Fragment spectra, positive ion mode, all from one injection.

{"id": "F1", "precursor_mz": 538.2393, "charge_state": "1+", "masses": [538.239, 520.221, 502.217, 484.205, 454.247, 454.191, 414.680, 387.157, 376.188, 359.160, 341.150, 339.133, 323.089, 311.139, 297.159, 295.092, 280.118, 262.107, 244.097, 233.128, 226.087, 214.086, 213.123, 156.066, 148.075, 147.044, 138.055, 136.076, 126.055, 116.071, 107.049, 98.060, 86.097, 81.034, 72.081, 70.066], "heights": [100, 25, 56, 6, 4, 29, 3, 3, 5, 44, 17, 8, 5, 32, 3, 4, 32, 5, 6, 3, 11, 28, 40, 6, 5, 3, 11, 15, 4, 12, 11, 10, 12, 3, 3, 45], "label": ["C25H36N3O10+ precursor", "", "C25H32N3O8+ loss of 2 H2O", "", "C23H36NO8+ loss of C2N2O2", "", "", "C20H23N2O6+", "C19H26N3O5+", "C19H23N2O5+", "C19H21N2O4+", "", "C14H15N2O7+", "C18H19N2O3+", "C18H21N2O2+", "C13H15N2O6+", "C14H18NO5+", "C14H16NO4+", "C14H14NO3+", "C13H17N2O2+", "C14H12NO2+", "C13H12NO2+", "C10H17N2O3+", "C7H10NO3+", "C9H10NO+", "C9H7O2+", "C7H8NO2+", "C8H10NO+", "C6H8NO2+", "C5H10NO2+", "C7H7O+", "C5H8NO+", "C5H12N+", "C5H5O+", "C4H10N+", "C4H8N+"]}
ID: C25H36N3O10+; most likely C25H35N3O10 as [M+H]+. No structure assigned. Elutes at 80 s.
Chance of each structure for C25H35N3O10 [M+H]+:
0.21 O=C(CNC(Cc1ccc(O)cc1)C(=O)N1CCCC1C(=O)N1CCCC1C(=O)O)C(O)C(O)C(O)CO (in silico)
0.79 something else

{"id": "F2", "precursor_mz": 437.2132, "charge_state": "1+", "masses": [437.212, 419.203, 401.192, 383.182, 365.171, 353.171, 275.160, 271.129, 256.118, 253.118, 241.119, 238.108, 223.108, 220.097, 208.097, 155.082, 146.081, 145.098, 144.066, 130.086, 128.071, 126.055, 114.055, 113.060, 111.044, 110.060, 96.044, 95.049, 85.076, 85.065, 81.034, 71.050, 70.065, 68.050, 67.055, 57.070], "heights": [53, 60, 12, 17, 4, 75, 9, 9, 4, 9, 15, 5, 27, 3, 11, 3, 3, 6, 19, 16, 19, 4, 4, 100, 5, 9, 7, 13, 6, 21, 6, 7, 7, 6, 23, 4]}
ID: Losses from the precursor: H2O to 419.203, 2 H2O to 401.192, 3 H2O to 383.182. Ranked ion formulas (unconfirmed): C18H33N2O10+ (score 0.57, explains 100%). If right, neutral C18H32N2O10, [M+H]+. Under C18H33N2O10+: fragments: 419.203 C18H31N2O9+, 401.192 C18H29N2O8+, 383.182 C18H27N2O7+, 353.171 C17H25N2O6+, 275.160 C12H23N2O5+, 271.129 C12H19N2O5+, 241.119 C11H17N2O4+, 238.108 C12H16NO4+, 223.108 C11H15N2O3+, 208.097 C11H14NO3+, 145.098 C6H13N2O2+, 144.066 C6H10NO3+, 130.086 C6H12NO2+, 128.071 C6H10NO2+, 126.055 C6H8NO2+, 114.055 C5H8NO2+, 113.060 C6H9O2+, 111.044 C6H7O2+, 110.060 C6H8NO+, 96.044 C5H6NO+, 95.049 C6H7O+, 85.076 C4H9N2+, 85.065 C5H9O+, 81.034 C5H5O+, 71.050 C4H7O+, 70.065 C4H8N+, 68.050 C4H6N+, 67.055 C5H7+. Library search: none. Elutes at 35 s.

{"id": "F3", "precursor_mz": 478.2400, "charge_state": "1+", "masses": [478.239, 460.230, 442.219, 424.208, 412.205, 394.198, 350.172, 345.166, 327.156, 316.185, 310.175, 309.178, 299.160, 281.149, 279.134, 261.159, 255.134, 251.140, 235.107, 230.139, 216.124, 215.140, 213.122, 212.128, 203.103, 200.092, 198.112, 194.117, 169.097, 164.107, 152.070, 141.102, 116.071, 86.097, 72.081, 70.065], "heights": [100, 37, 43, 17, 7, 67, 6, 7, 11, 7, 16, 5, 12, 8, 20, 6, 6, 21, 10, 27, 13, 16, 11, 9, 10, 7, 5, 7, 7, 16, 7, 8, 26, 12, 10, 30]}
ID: Losses from the precursor: H2O to 460.230, 2 H2O to 442.219, 3 H2O to 424.208, C6H10O5 to 316.185. Ranked ion formulas (unconfirmed): C23H37NNaO8+ (score 0.52, explains 96%); C20H36N3O10+ (score 0.15, explains 100%). If right, neutral C23H37NO8, [M+Na]+. Under C23H37NNaO8+: fragment formulas: 460.230 C23H35NNaO7+, 345.166 C18H26NaO5+, 327.156 C18H24NaO4+, 299.160 C17H24NaO3+, 255.134 C15H20NaO2+, 251.140 C16H20NaO+, 230.139 C11H20NO4+, 216.124 C10H18NO4+, 215.140 C13H20NaO+, 212.128 C11H18NO3+, 203.103 C11H16NaO2+, 194.117 C11H16NO2+, 164.107 C10H14NO+, 152.070 C8H10NO2+, 116.071 C5H10NO2+, 86.097 C5H12N+, 72.081 C4H10N+, 70.065 C4H8N+. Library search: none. Elutes at 38 s.

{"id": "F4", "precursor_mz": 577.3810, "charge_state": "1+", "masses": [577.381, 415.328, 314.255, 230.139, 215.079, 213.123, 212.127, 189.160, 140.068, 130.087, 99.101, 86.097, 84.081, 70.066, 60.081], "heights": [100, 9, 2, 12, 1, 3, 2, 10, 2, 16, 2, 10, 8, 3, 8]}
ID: Losses from the precursor: C6H10O5 to 415.328. Low-mass fragments fit 86.097 C5H12N+, 84.081 C5H10N+, 70.066 C4H8N+, 60.081 C3H10N+. Often a marker: 86.097 (leucine or isoleucine immonium), 84.081 (lysine or pipecolate immonium), 70.066 (proline immonium); isomers are possible. No formula scored well. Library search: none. Elutes at 35 s.

{"id": "F5", "precursor_mz": 492.2558, "charge_state": "1+", "masses": [492.256, 474.245, 456.236, 438.224, 408.213, 364.189, 343.150, 341.171, 330.204, 313.176, 309.181, 297.144, 295.165, 295.129, 293.150, 279.134, 265.155, 265.120, 261.160, 230.139, 229.155, 218.103, 217.119, 212.129, 205.098, 200.092, 194.118, 164.107, 156.066, 152.071, 138.055, 116.071, 98.097, 97.029, 86.097, 70.066], "heights": [100, 28, 28, 17, 50, 6, 2, 6, 3, 6, 6, 2, 6, 3, 10, 5, 15, 2, 9, 40, 21, 3, 8, 11, 5, 8, 9, 14, 3, 5, 3, 12, 3, 3, 11, 30], "label": ["C21H38N3O10+ precursor", "C21H36N3O9+ loss of H2O", "C21H34N3O8+ loss of 2 H2O", "C21H32N3O7+ loss of 3 H2O", "C20H30N3O6+ loss of CH8O4", "C18H26N3O5+", "C15H23N2O7+", "C16H25N2O6+", "C15H28N3O5+", "C15H25N2O5+", "C16H25N2O4+", "C14H21N2O5+", "C15H23N2O4+", "", "", "", "C14H21N2O3+", "", "C15H21N2O2+", "C11H20NO4+", "C11H21N2O3+", "C9H16NO5+", "C9H17N2O4+", "C11H18NO3+", "C11H13N2O2+", "C9H14NO4+", "C11H16NO2+", "C10H14NO+", "C7H10NO3+", "C8H10NO2+", "C7H8NO2+", "C5H10NO2+", "C6H12N+", "C5H5O2+", "C5H12N+", "C4H8N+"]}
ID: Tentative composition C21H38N3O10+. Elutes at 83 s.

{"id": "F6", "precursor_mz": 303.1549, "charge_state": "1+", "masses": [293.736, 279.158, 253.128, 235.121, 212.129, 200.184, 191.103, 173.092, 164.107, 156.077, 131.082, 114.055, 113.060, 110.071, 95.049, 86.097, 86.060, 81.034, 73.096, 70.066, 67.055, 50.961], "heights": [3, 17, 6, 5, 6, 3, 19, 61, 10, 18, 100, 19, 16, 26, 4, 7, 5, 3, 3, 17, 3, 3], "label": ["", "", "", "", "C11H18NO3+ loss of C2H5NO3", "", "C7H15N2O4+", "C7H13N2O3+", "C10H14NO+", "", "C5H11N2O2+", "C5H8NO2+", "C6H9O2+", "", "C6H7O+", "C5H12N+", "C4H8NO+", "", "", "C4H8N+", "", ""]}
ID: Tentatively CC(=O)NC(CCCN(O)C(=O)C=C(C)CCO)C(=O)O (C13H22N2O6, [M+H]+). Elutes at 91 s.
Chance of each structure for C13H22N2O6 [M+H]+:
0.68 CC(=O)NC(CCCN(O)C(=O)C=C(C)CCO)C(=O)O
0.32 something else

{"id": "F7", "precursor_mz": 349.1398, "charge_state": "1+", "masses": [349.140, 332.113, 331.129, 314.102, 313.118, 303.134, 301.118, 296.092, 276.123, 271.108, 258.113, 254.081, 247.108, 240.102, 230.082, 229.097, 218.066, 212.071, 210.092, 202.087, 198.091, 188.071, 184.076, 183.092, 182.060, 170.060, 168.081, 156.081, 146.060, 144.081, 132.081, 131.034, 130.065, 108.045, 103.039, 85.029], "heights": [100, 46, 21, 5, 4, 4, 14, 5, 22, 7, 17, 3, 3, 4, 7, 54, 6, 3, 3, 18, 4, 35, 5, 7, 3, 8, 10, 24, 20, 25, 8, 7, 16, 4, 3, 13], "label": ["C17H21N2O6+ precursor", "C17H18NO6+ loss of NH3", "C17H19N2O5+ loss of H2O", "C17H16NO5+ loss of H2O + NH3", "C17H17N2O4+ loss of 2 H2O", "C16H19N2O4+ loss of CH2O2", "C16H17N2O4+ loss of CH4O2", "C17H14NO4+ loss of 2 H2O + NH3", "C15H18NO4+ loss of C2H3NO2", "C15H15N2O3+ loss of C2H6O3", "C15H16NO3+ loss of C2H5NO3", "C15H12NO3+ loss of C2H9NO3", "C13H15N2O3+", "C15H14NO2+", "C13H12NO3+", "C13H13N2O2+", "C8H12NO6+", "C13H10NO2+", "C14H12NO+", "C12H12NO2+", "C13H12NO+", "C11H10NO2+", "C12H10NO+", "C12H11N2+", "C12H8NO+", "C11H8NO+", "C12H10N+", "C11H10N+", "C9H8NO+", "C10H10N+", "C9H10N+", "C5H7O4+", "C9H8N+", "C6H6NO+", "C4H7O3+", "C4H5O2+"]}
ID: C17H21N2O6+; most likely C17H20N2O6 as [M+H]+. No structure assigned. Elutes at 66 s.

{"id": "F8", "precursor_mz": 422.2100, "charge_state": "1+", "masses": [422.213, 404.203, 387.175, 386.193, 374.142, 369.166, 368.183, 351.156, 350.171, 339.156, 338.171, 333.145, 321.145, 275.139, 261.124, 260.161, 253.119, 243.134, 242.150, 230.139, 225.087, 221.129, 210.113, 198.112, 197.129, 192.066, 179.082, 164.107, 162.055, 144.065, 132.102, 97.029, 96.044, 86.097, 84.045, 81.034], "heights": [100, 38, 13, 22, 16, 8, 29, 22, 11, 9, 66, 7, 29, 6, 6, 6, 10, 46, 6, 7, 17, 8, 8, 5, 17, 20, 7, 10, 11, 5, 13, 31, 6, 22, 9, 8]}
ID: Losses from the precursor: H2O to 404.203, H2O + NH3 to 387.175. Low-mass fragments fit 86.097 C5H12N+, 84.045 C4H6NO+. Often a marker: 86.097 (leucine or isoleucine immonium); isomers are possible. Ranked ion formulas (unconfirmed): C21H32N3O4S+ (score 0.44, explains 96%); C19H37NO5PS+ (score 0.08, explains 96%). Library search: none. Elutes at 37 s.

{"id": "F9", "precursor_mz": 479.2005, "charge_state": "1+", "masses": [479.202, 461.273, 443.259, 443.181, 425.249, 407.237, 395.241, 366.119, 359.158, 336.200, 326.216, 317.147, 316.140, 308.207, 306.190, 290.196, 282.153, 278.194, 277.193, 270.131, 253.130, 252.144, 246.074, 235.121, 231.142, 230.139, 213.132, 212.129, 204.064, 201.062, 195.121, 194.118, 165.111, 164.108, 143.032, 86.097], "heights": [100, 9, 2, 3, 5, 3, 21, 4, 8, 1, 2, 9, 2, 4, 5, 1, 2, 10, 4, 5, 1, 1, 3, 2, 8, 7, 4, 5, 6, 2, 2, 2, 5, 5, 2, 9], "label": ["C21H32N2NaO9+ precursor", "", "", "", "", "", "", "", "", "C15H30NO7+", "", "C15H22N2NaO4+", "", "", "C14H28NO6+", "C14H28NO5+", "C11H24NO7+", "C13H28NO5+", "", "", "", "C10H22NO6+", "", "", "", "C11H20NO4+", "", "C11H18NO3+", "", "", "", "C11H16NO2+", "C7H17O4+", "C10H14NO+", "C4H8NaO4+", "C5H12N+"]}
ID: C21H32N2NaO9+; most likely C21H32N2O9 as [M+Na]+. No structure assigned. Another ion of the same compound would help confirm this. Elutes at 83 s.

{"id": "F10", "precursor_mz": 367.1501, "charge_state": "1+", "masses": [367.151, 349.140, 332.113, 331.129, 314.103, 313.119, 303.132, 301.119, 296.092, 276.123, 271.108, 258.112, 254.082, 230.081, 229.098, 218.066, 215.081, 210.092, 205.097, 202.086, 188.071, 184.076, 183.092, 172.061, 170.060, 168.081, 166.087, 156.081, 146.060, 144.081, 132.081, 131.034, 130.065, 120.081, 118.066, 85.029], "heights": [40, 100, 36, 27, 6, 5, 6, 5, 4, 18, 11, 15, 6, 7, 93, 10, 3, 4, 4, 16, 66, 4, 8, 4, 7, 10, 4, 22, 32, 24, 12, 4, 17, 8, 4, 8], "label": ["C17H23N2O7+ precursor", "C17H21N2O6+ loss of H2O", "C17H18NO6+ loss of H2O + NH3", "C17H19N2O5+ loss of 2 H2O", "C17H16NO5+ loss of 2 H2O + NH3", "C17H17N2O4+ loss of 3 H2O", "", "C16H17N2O4+ loss of CH6O3", "C17H14NO4+ loss of H9NO3", "C15H18NO4+ loss of C2H5NO3", "C15H15N2O3+ loss of C2H8O4", "C15H16NO3+", "C15H12NO3+", "C13H12NO3+", "C13H13N2O2+", "C8H12NO6+", "", "", "", "C12H12NO2+", "C11H10NO2+", "C12H10NO+", "C12H11N2+", "", "C11H8NO+", "C12H10N+", "", "C11H10N+", "C9H8NO+", "C10H10N+", "C9H10N+", "C5H7O4+", "C9H8N+", "C8H10N+", "", "C4H5O2+"]}
ID: [M+H]+ of C17H22N2O7; probably 1-beta-D-Glucopyranosyl-L-tryptophan, NC(Cc1cn(C2OC(CO)C(O)C(O)C2O)c2ccccc12)C(=O)O or a near isomer. Elutes at 68 s.
Chance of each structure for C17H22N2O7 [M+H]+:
0.30 Tryptophan 2-C-mannoside, NC(Cc1c(C2OC(CO)C(O)C(O)C2O)[nH]c2ccccc12)C(=O)O
0.22 1-beta-D-Glucopyranosyl-L-tryptophan, NC(Cc1cn(C2OC(CO)C(O)C(O)C2O)c2ccccc12)C(=O)O
0.03 O=C(O)C1Cc2c([nH]c3ccccc23)C(C(O)C(O)C(O)C(O)CO)N1
0.45 something else

{"id": "F11", "precursor_mz": 421.1973, "charge_state": "1+", "masses": [421.201, 403.189, 373.177, 373.139, 327.173, 262.109, 260.092, 244.099, 239.140, 218.083, 214.088, 212.129, 210.114, 196.134, 194.119, 187.077, 168.103, 164.107, 162.056, 138.055, 136.076, 135.081, 134.061, 126.055, 122.061, 112.040, 108.045, 107.050, 97.029, 96.045, 86.097, 81.034, 69.071], "heights": [54, 16, 100, 4, 6, 3, 19, 4, 4, 4, 6, 12, 5, 10, 6, 5, 5, 42, 6, 8, 7, 4, 2, 2, 4, 3, 2, 6, 4, 25, 5, 10, 5], "label": ["C21H29N2O7+ precursor", "C21H27N2O6+ loss of H2O", "C20H25N2O5+ loss of CH4O2", "C19H21N2O6+ loss of C2H8O", "C19H23N2O3+ loss of C2H6O4", "", "C14H14NO4+", "C14H14NO3+", "", "", "C13H12NO2+", "C11H18NO3+", "C11H16NO3+", "C11H18NO2+", "C11H16NO2+", "C12H11O2+", "C9H14NO2+", "C10H14NO+", "C9H8NO2+", "C7H8NO2+", "C8H10NO+", "", "", "", "C7H8NO+", "", "", "C7H7O+", "C5H5O2+", "C5H6NO+", "C5H12N+", "C5H5O+", "C5H9+"]}
ID: C21H29N2O7+; most likely C21H28N2O7 as [M+H]+. No structure assigned. Elutes at 78 s.

{"id": "F12", "precursor_mz": 547.3091, "charge_state": "1+", "masses": [547.310, 511.290, 427.266, 385.257, 371.209, 351.205, 333.186, 319.269, 319.165, 272.171, 270.025, 255.146, 253.166, 232.118, 230.138, 229.156, 213.124, 193.097, 181.134, 175.119, 140.082, 128.108, 124.927, 116.071, 113.071, 112.087, 91.910, 86.097, 70.066], "heights": [100, 3, 8, 8, 2, 2, 2, 2, 1, 2, 2, 2, 3, 10, 6, 2, 9, 2, 6, 6, 2, 2, 1, 7, 1, 8, 2, 3, 25], "label": ["C23H43N6O9+ precursor", "C23H39N6O7+ loss of 2 H2O", "", "C17H33N6O4+", "", "", "C12H25N6O5+", "C15H35N4O3+", "", "C11H22N5O3+", "", "", "", "", "", "C11H21N2O3+", "C10H17N2O3+", "C10H13N2O2+", "C10H17N2O+", "C6H15N4O2+", "C6H10N3O+", "C7H14NO+", "", "C5H10NO2+", "C5H9N2O+", "C5H10N3+", "", "C5H12N+", "C4H8N+"]}
ID: C23H43N6O9+; most likely C23H42N6O9 as [M+H]+. No structure assigned. Likely class: Carboxylic acids and derivatives. Elutes at 34 s.

{"id": "F13", "precursor_mz": 365.1924, "charge_state": "1+", "masses": [365.189, 347.182, 329.171, 311.160, 281.150, 235.145, 230.139, 212.129, 210.113, 203.139, 188.092, 170.081, 168.066, 164.107, 154.087, 152.070, 132.102, 129.102, 122.060, 86.097], "heights": [12, 17, 31, 11, 100, 9, 3, 2, 6, 11, 3, 3, 5, 8, 3, 3, 4, 3, 15, 8], "label": ["C15H29N2O8+ precursor", "C15H27N2O7+ loss of H2O", "C15H25N2O6+ loss of 2 H2O", "C15H23N2O5+ loss of 3 H2O", "C14H21N2O4+ loss of CH8O4", "C13H19N2O2+", "", "", "", "C9H19N2O3+", "", "", "C8H10NO3+", "C10H14NO+", "", "", "", "", "C7H8NO+", "C5H12N+"]}
ID: C15H29N2O8+; most likely C15H28N2O8 as [M+H]+. No structure assigned. This scan alone may not settle the call. Elutes at 36 s.

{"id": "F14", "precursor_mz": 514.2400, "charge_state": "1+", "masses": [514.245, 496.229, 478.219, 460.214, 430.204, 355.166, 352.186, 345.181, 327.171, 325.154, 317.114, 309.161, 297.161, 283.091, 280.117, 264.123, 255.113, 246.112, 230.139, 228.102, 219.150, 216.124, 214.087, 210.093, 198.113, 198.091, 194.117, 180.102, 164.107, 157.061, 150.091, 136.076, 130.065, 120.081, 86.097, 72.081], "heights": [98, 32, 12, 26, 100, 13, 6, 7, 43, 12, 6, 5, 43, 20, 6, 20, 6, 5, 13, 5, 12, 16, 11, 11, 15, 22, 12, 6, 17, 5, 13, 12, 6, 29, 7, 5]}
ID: Losses from the precursor: H2O to 496.229, 2 H2O to 478.219. Ranked ion formulas (unconfirmed): C28H37NO6P+ (score 0.67, explains 100%); C23H36N3O10+ (score 0.30, explains 93%). If right, neutral C28H36NO6P, [M+H]+. Under C28H37NO6P+: fragment formulas: 496.229 C28H35NO5P+, 345.181 C17H30O5P+, 327.171 C17H28O4P+, 325.154 C17H26O4P+, 317.114 C14H22O6P+, 309.161 C17H26O3P+, 297.161 C16H26O3P+, 255.113 C13H20O3P+, 214.087 C13H12NO2+, 210.093 C14H12NO+, 198.113 C10H16NO3+, 198.091 C13H12NO+, 194.117 C11H16NO2+, 180.102 C10H14NO2+, 164.107 C10H14NO+, 150.091 C9H12NO+, 136.076 C8H10NO+, 130.065 C9H8N+, 120.081 C8H10N+, 86.097 C5H12N+, 72.081 C4H10N+. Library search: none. Elutes at 59 s.

{"id": "F15", "precursor_mz": 281.1104, "charge_state": "1+", "masses": [281.110, 263.100, 251.101, 236.089, 235.144, 210.113, 168.065, 165.077, 164.107, 153.052, 152.045, 151.048, 136.076, 134.022, 133.038, 123.079, 122.071, 122.060, 122.021, 119.049, 108.042, 104.053, 99.055, 91.054, 81.045, 72.081], "heights": [100, 1, 1, 1, 4, 1, 1, 1, 1, 1, 1, 7, 19, 1, 1, 11, 4, 10, 1, 1, 6, 1, 1, 1, 1, 2], "label": ["C11H18N2NaO5+ precursor", "C11H16N2NaO4+ loss of H2O", "C10H16N2NaO4+ loss of CH2O", "C10H15NNaO4+ loss of CH3NO", "", "C11H16NO3+ loss of H2NNaO2", "", "C6H13O5+", "C10H14NO+", "", "", "C5H8N2NaO2+", "C8H10NO+", "C5H5NNaO2+", "C5H6N2NaO+", "", "", "C7H8NO+", "C4H5NNaO2+", "", "C4H7NNaO+", "", "", "", "", "C4H10N+"]}
ID: Tentative composition C11H18N2NaO5+. Elutes at 43 s.

{"id": "F16", "precursor_mz": 377.1923, "charge_state": "1+", "masses": [377.192, 359.182, 341.171, 323.161, 311.160, 295.166, 293.150, 257.149, 242.103, 234.134, 233.150, 216.123, 215.140, 198.113, 196.097, 194.082, 189.124, 184.097, 184.061, 180.102, 150.092, 136.039, 132.102, 116.071, 114.092, 110.060, 98.060, 97.029, 86.097, 84.081, 81.034, 74.060, 72.081, 70.066, 69.034, 58.066], "heights": [71, 46, 100, 7, 48, 3, 68, 4, 4, 3, 8, 49, 18, 10, 3, 5, 3, 3, 3, 6, 21, 4, 7, 19, 3, 3, 4, 3, 19, 6, 3, 8, 7, 5, 4, 4], "label": ["C16H29N2O8+ precursor", "C16H27N2O7+ loss of H2O", "C16H25N2O6+ loss of 2 H2O", "C16H23N2O5+ loss of 3 H2O", "C15H23N2O5+ loss of CH6O3", "", "C15H21N2O4+ loss of CH8O4", "", "", "", "C10H21N2O4+", "C10H18NO4+", "C10H19N2O3+", "C10H16NO3+", "", "C10H12NO3+", "", "", "", "C10H14NO2+", "C9H12NO+", "", "C6H14NO2+", "C5H10NO2+", "", "", "", "", "C5H12N+", "C5H10N+", "", "C3H8NO+", "C4H10N+", "C4H8N+", "C4H5O+", "C3H8N+"]}
ID: C16H29N2O8+; most likely C16H28N2O8 as [M+H]+. No structure assigned. Elutes at 37 s.
Chance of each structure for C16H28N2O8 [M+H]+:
0.09 CC(C)C(NCC(=O)C(O)C(O)C(O)CO)C(=O)N1CCCC1C(=O)O (in silico)
0.05 CC(C)C(NCC1(O)OC(CO)C(O)C1O)C(=O)N1CCCC1C(=O)O (in silico)
0.86 something else

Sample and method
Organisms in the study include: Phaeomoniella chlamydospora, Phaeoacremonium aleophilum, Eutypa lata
MS platform: Q Exactive
Material: fungal culture extract
Data set: Fungal Siderophores
Keywords: Wine, Fungus, Siderophore
